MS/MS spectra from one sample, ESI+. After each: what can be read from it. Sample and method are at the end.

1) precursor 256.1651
105.036 33
113.951 38
127.087 40 C6H11N2O+
154.979 43
163.076 100 C10H11O2+ (loss of C2H11N3O)
197.096 14
214.153 39 C10H20N3O2+ (loss of C2H2O)
239.125 19
239.141 97 C12H19N2O3+ (loss of NH3)
256.168 68 C12H22N3O3+ precursor
Ion formula probably C12H22N3O3+. Elutes at 3.1 min.

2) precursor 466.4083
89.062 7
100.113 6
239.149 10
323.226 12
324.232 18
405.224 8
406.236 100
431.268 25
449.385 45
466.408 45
Ion formula probably C25H56NO6+. Some main peaks are unassigned, so the spectrum may be mixed. Elutes at 3.1 min.

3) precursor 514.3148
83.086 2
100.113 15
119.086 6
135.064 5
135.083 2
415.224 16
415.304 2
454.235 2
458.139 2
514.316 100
Small ions: 119.086 C9H11+, 100.113 C6H14N+, 83.086 C6H11+. Candidate ion formulas, none certain: C28H45NNaO6+, score 0.09. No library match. Elutes at 3.1 min.

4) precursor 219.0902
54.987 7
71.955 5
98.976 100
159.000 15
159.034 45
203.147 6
Likely metal adduct ion. Elutes at 3.1 min.

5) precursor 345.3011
57.073 6
71.088 5
81.071 4
95.085 5 C7H11+
97.104 4
253.252 19 C17H33O+ (loss of C3H8O3)
271.259 4
327.290 100 C20H39O3+ (loss of H2O)
328.080 13
345.298 29 C20H41O4+ precursor
Tentatively the lipid MG 17:0 (C20H40O4, [M+H]+). Elutes at 3.1 min.

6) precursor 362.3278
57.073 5
71.087 4
81.071 3
95.086 4 C7H11+
109.101 3
253.253 25 C17H33O+
271.263 6 C17H35O2+ (loss of C3H9NO2)
327.290 100 C20H39O3+ (loss of H2O + NH3)
345.301 53 C20H41O4+ (loss of NH3)
362.326 15 C20H44NO4+ precursor
Likely the lipid MG 17:0 (C20H40O4, [M+NH4]+). Elutes at 3.1 min.

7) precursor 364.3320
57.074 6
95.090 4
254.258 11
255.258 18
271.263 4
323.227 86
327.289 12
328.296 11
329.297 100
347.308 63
Mass differences fit NH3 to 347.308, H2O + NH3 to 329.297. Formula: undetermined. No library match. Elutes at 3.2 min.

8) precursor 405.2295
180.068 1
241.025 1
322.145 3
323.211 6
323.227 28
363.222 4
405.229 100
Candidate ion formulas, none certain: C24H29N4O2+, score 0.29. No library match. Elutes at 3.2 min.

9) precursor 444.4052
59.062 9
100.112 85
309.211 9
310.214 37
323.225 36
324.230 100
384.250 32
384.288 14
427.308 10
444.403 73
Small ions: 100.112 C6H14N+. Formula: undetermined. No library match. Elutes at 3.2 min.

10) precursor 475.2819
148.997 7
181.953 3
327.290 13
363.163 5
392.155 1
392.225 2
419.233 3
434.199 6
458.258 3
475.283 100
Ion formula probably C22H45NaO7P+. Another ion of the same compound would help confirm this. Elutes at 3.2 min.

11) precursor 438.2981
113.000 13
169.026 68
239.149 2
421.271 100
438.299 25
Mass differences fit NH3 to 421.271. Candidate ion formulas, none certain: C21H45NO6P+, score 0.74. Under C21H45NO6P+: main product ions: 421.271 C21H42O6P+, 169.026 C4H10O5P+, 113.000 CH6O4P+. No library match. Elutes at 3.3 min.

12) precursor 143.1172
58.069 3
59.064 45
60.046 8
60.086 2
82.998 2
84.082 29 C5H10N+ (loss of C2H5NO)
101.109 67 C5H13N2+ (loss of C2H2O)
102.093 18 C5H12NO+ (loss of C2H3N)
125.111 2
143.119 100 C7H15N2O+ precursor
Likely formula C7H14N2O ([M+H]+, ion C7H15N2O+). Elutes at 3.3 min.

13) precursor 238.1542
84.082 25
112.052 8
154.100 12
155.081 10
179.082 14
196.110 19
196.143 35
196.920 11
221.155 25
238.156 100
Mass differences fit C2H2O to 196.143. Small ions: 84.082 C5H10N+. Formula: undetermined. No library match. Elutes at 3.3 min.

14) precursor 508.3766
88.077 37 C4H10NO+
88.114 100 C5H14N+
100.113 6 C6H14N+
118.124 7 C6H16NO+
407.193 3
409.255 3
435.222 2
491.302 4
Ion formula probably C28H55KNO4+. Another ion of the same compound would help confirm this. Elutes at 3.3 min.

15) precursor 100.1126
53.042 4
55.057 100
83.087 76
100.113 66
The ion is C6H14N+. Elutes at 3.3 min.

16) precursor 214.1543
85.041 14 C3H5N2O+
112.969 10
113.034 36 C4H5N2O2+
127.088 38 C6H11N2O+ (loss of C4H9NO)
155.080 30
172.108 9 C7H14N3O2+ (loss of C3H6)
172.140 9
172.986 10
197.129 78 C10H17N2O2+ (loss of NH3)
214.156 100 C10H20N3O2+ precursor
Ion formula probably C10H20N3O2+. Elutes at 3.4 min.

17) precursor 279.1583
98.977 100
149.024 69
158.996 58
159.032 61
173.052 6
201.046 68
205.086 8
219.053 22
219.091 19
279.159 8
Likely calcium adduct ion: CaC10H27N2O4+. Elutes at 3.4 min.

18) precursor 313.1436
91.055 78 C7H7+
100.111 3
149.023 100 C8H5O3+
149.044 3
173.128 3
205.086 32 C12H13O3+
239.066 3
271.930 3
313.144 42 C19H21O4+ precursor
[M+H]+ of C19H20O4; probably Benzyl butyl phthalate, CCCCOC(=O)c1ccccc1C(=O)OCc1ccccc1 or a near isomer. Likely class: Benzene and substituted derivatives. Elutes at 3.4 min.
Possible structures for C19H20O4 [M+H]+ (probability): Benzyl butyl phthalate, CCCCOC(=O)c1ccccc1C(=O)OCc1ccccc1 45%; not listed 55%

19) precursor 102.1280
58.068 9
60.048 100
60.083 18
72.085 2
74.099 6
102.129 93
Ion formula probably C6H16N+. Elutes at 3.4 min.

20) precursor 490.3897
55.058 1
83.087 5 C6H11+
100.113 73 C6H14N+
149.022 2
159.084 3
175.058 6
233.101 11
391.287 3 C24H39O4+ (loss of C6H13N)
473.167 5
490.390 100 C30H52NO4+ precursor
Ion formula probably C30H52NO4+. Elutes at 3.4 min.

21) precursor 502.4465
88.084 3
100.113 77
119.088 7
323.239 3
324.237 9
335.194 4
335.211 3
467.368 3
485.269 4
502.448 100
Small ions: 100.113 C6H14N+. Candidate ion formulas, none certain: C29H60NO5+, score 0.24. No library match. Elutes at 3.4 min.

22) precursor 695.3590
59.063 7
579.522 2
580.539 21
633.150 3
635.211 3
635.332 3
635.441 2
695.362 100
Ion formula probably C35H57N2O8P2+. Another ion of the same compound would help confirm this. Elutes at 3.4 min.

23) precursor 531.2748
119.086 35 C9H11+
133.064 11 C9H9O+
235.154 2 C11H23O5+
263.125 3
397.199 10
411.172 4
411.189 4
417.390 2
514.346 4
531.277 100 C33H39O6+ precursor
Ion formula probably C33H39O6+. Another ion of the same compound would help confirm this. Elutes at 3.5 min.

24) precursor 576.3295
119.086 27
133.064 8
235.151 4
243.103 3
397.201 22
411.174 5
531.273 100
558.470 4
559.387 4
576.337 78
Mass differences fit C2H7N to 531.273. Small ions: 119.086 C9H11+. Formula: undetermined. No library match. Elutes at 3.5 min.

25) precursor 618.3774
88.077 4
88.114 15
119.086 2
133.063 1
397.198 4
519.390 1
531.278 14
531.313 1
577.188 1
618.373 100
Small ions: 119.086 C9H11+, 88.114 C5H14N+. Formula: undetermined. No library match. Elutes at 3.5 min.

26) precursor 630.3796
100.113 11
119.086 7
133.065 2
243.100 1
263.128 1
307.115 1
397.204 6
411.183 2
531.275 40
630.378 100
Small ions: 100.113 C6H14N+. Candidate ion formulas, none certain: C39H52NO6+, score 0.15. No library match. Elutes at 3.5 min.

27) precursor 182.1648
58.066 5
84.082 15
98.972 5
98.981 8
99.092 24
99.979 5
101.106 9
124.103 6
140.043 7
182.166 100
Ion formula probably C10H20N3+. Elutes at 3.5 min.

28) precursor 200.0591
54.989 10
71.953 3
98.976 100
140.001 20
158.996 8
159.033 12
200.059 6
Likely calcium adduct ion: CaC7H14NO3+. Elutes at 3.5 min.

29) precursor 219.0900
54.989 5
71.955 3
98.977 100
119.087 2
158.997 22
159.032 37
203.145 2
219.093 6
Likely metal adduct ion. Elutes at 3.5 min.

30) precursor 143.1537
59.063 22
60.046 3
60.082 1 C3H10N+ (loss of C5H9N)
84.082 11 C5H10N+ (loss of C3H9N)
101.008 1
101.038 1
101.071 1
101.107 21 C5H13N2+ (loss of C3H6)
102.092 5
143.154 100 C8H19N2+ precursor
Likely formula C8H18N2 ([M+H]+, ion C8H19N2+). Elutes at 3.6 min.
Possible structures for C8H18N2 [M+H]+ (probability): N,N'-di(propan-2-yl)ethene-1,2-diamine, CC(C)NC=CNC(C)C 6%; N,N'-di(propan-2-yl)ethanimidamide, CC(=NC(C)C)NC(C)C 6%; not listed 88%

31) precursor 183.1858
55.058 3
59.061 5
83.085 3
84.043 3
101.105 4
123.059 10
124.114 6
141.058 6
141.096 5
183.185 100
Small ions: 83.085 C6H11+, 59.061 C2H7N2+. Formula: undetermined. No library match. Elutes at 3.6 min.

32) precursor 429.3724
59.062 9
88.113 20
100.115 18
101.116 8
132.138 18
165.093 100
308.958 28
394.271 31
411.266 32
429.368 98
The ion is C29H49O2+. A better scan would help confirm this. Elutes at 3.6 min.

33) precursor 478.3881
88.077 27 C4H10NO+
88.113 100 C5H14N+
391.286 3
450.203 2
478.387 92 C29H52NO4+ precursor
Ion formula probably C29H52NO4+. A better scan would help confirm this. Elutes at 3.6 min.

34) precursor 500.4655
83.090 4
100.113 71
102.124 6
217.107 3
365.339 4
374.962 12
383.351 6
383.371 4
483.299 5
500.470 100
Small ions: 100.113 C6H14N+. Candidate ion formulas, none certain: C30H62NO4+, score 0.48. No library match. Elutes at 3.6 min.

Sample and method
Species: Homo sapiens
Clinical group: healthy control
Material: plasma
Treatment: peak exercise
Method: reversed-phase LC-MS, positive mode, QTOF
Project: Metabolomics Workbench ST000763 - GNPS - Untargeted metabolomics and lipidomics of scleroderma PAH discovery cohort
